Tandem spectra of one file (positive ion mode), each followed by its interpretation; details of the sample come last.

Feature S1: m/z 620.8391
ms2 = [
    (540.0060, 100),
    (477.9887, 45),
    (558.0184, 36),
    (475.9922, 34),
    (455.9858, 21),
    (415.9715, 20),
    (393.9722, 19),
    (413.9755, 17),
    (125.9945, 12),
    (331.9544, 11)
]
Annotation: Reads as inorganic or metal-containing ion. Retention time: 3.0 min.

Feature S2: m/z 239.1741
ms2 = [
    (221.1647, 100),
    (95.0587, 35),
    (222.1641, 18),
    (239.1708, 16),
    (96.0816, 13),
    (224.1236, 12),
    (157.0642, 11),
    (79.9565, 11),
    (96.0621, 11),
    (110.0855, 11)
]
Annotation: Best ion formula, uncertain: C13H23N2O2+. Retention time: 3.6 min.
Peak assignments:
  221.1647 C13H21N2O+ loss of H2O
  96.0816 C6H10N+ loss of C7H13NO2
  95.0587 C5H7N2+ loss of C8H16O2

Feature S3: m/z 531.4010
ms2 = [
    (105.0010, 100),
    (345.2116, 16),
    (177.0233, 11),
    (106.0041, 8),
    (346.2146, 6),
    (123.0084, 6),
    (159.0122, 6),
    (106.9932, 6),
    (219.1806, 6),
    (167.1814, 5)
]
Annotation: Best ion formula, uncertain: C30H59O5S+. Class: Carboxylic acids and derivatives. Retention time: 9.9 min.
Possible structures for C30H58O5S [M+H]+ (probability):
  Didodecyl 3,3'-sulphinylbispropionate, CCCCCCCCCCCCOC(=O)CC[S+]([O-])CCC(=O)OCCCCCCCCCCCC, p=0.20
  CCCCCCCCCCCCOC(=O)CCSCCC(=O)OCCCCCCC(O)CCCCC, p=0.05
  not listed, p=0.75
Peak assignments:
  345.2116 C18H33O4S+ loss of C12H26O
  177.0233 C6H9O4S+
  167.1814 C12H23+
  159.0122 C6H7O3S+
  105.0010 C3H5O2S+

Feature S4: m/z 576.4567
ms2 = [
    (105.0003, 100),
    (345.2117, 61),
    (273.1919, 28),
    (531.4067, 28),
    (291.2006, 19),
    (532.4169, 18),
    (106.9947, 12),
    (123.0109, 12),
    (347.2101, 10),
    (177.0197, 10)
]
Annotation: The ion is C32H66NO5S+. Class: Carboxylic acids and derivatives. This scan alone may not settle the call. Retention time: 9.9 min.
Peak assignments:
  531.4067 C30H59O5S+ loss of C2H7N
  291.2006 C15H31O3S+
  123.0109 C3H7O3S+
  105.0003 C3H5O2S+

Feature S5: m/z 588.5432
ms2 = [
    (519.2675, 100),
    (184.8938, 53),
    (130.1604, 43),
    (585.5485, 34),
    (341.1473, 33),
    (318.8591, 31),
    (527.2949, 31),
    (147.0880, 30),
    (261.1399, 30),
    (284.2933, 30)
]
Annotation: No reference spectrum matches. Formula: undetermined. By mass alone: 130.1604 C8H20N+. Retention time: 10.1 min.

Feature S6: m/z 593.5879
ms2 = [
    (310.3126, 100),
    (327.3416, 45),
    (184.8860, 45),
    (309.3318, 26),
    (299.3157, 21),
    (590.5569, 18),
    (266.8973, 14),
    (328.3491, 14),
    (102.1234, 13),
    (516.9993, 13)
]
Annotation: Best ion formula, uncertain: C38H77N2O2+. This scan alone may not settle the call. Much of the strong signal is not assigned to this ion. Retention time: 10.1 min.

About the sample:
MS platform: impact
Extract: C18 solid-phase filter
Method: injection 20 uL
Material: sea surface water
Project: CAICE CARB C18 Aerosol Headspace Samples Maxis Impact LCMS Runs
Keywords: CAICE
